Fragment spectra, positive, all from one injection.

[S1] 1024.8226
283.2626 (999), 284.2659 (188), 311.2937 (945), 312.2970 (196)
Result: Fragment formulas: 311.2937 C20H39O2+, 283.2626 C18H35O2+. Ion formula probably C56H114NO14+. Elutes at 7.6 min.
Ranked candidates for C56H110O14 [M+NH4]+: 53% CCCCCCCCCCCCCCCCCC(=O)OCCOCCOCCOCCOCCOCCOCCOCCOCCOCCOCCOC(=O)CCCCCCCCCCCCCCC | 47% none of these

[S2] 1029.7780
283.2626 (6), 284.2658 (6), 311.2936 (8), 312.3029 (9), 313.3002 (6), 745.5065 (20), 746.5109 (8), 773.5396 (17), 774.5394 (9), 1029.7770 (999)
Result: Peaks explained: 773.5396 C40H78NaO12+, 745.5065 C38H74NaO12+, 311.2936 C20H39O2+, 283.2626 C18H35O2+. Tentatively CCCCCCCCCCCCCCCCCC(=O)OCCOCCOCCOCCOCCOCCOCCOCCOCCOCCOCCOC(=O)CCCCCCCCCCCCCCC or a related isomer (C56H110O14, [M+Na]+). Elutes at 7.6 min.
Ranked candidates for C56H110O14 [M+Na]+: 68% CCCCCCCCCCCCCCCCCC(=O)OCCOCCOCCOCCOCCOCCOCCOCCOCCOCCOCCOC(=O)CCCCCCCCCCCCCCC | 32% none of these

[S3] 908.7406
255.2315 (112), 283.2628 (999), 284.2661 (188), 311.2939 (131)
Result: Fragments: 311.2939 C20H39O2+, 283.2628 C18H35O2+, 255.2315 C16H31O2+. C50H102NO12+; most likely C50H98O12 as [M+NH4]+. No structure assigned. Elutes at 7.6 min.
Ranked candidates for C50H98O12 [M+NH4]+: 38% CCCCCCCCCCCCCCCC(=O)OCCOCCOCCOCCOCCOCCOCCOCCOCCOC(=O)CCCCCCCCCCCCCCC | 62% none of these

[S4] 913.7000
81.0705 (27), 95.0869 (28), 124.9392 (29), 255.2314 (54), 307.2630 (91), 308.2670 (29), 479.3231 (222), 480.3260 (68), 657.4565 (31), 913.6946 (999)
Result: C50H98NaO12+; most likely C50H98O12 as [M+Na]+. No structure assigned. Another ion of the same compound would help confirm this. Elutes at 7.6 min.

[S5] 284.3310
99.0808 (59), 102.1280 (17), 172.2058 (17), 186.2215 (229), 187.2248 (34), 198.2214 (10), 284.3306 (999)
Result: Fragment formulas: 198.2214 C13H28N+, 186.2215 C12H28N+, 172.2058 C11H26N+, 102.1280 C6H16N+. Ion formula probably C19H42N+. Elutes at 7.7 min.

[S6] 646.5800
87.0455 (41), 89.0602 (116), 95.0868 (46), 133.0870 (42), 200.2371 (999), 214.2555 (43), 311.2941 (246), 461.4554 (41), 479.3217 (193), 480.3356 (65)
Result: Reads as inorganic or metal-containing ion. This scan alone may not settle the call. Elutes at 7.7 min.

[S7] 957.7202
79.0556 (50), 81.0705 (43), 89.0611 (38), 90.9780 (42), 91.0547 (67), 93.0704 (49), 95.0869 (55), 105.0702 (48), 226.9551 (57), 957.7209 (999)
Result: Ion formula probably C52H102NaO13+. Another ion of the same compound would help confirm this. Elutes at 7.7 min.

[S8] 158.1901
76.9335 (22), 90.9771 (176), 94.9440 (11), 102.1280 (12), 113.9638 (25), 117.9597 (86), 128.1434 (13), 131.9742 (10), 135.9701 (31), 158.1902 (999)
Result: Fragment formulas: 128.1434 C8H18N+, 102.1280 C6H16N+. Ion formula probably C10H24N+. Elutes at 7.7 min.

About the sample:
Organism or sample type: Homo sapiens
Instrument: Q Exactive
Study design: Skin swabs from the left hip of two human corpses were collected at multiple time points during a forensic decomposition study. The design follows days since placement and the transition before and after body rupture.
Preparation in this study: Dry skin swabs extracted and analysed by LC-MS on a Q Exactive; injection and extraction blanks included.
Run details: clinical group: post rupture; time: 12 days since placement; material: skin swab, left hip (dry swab)
Data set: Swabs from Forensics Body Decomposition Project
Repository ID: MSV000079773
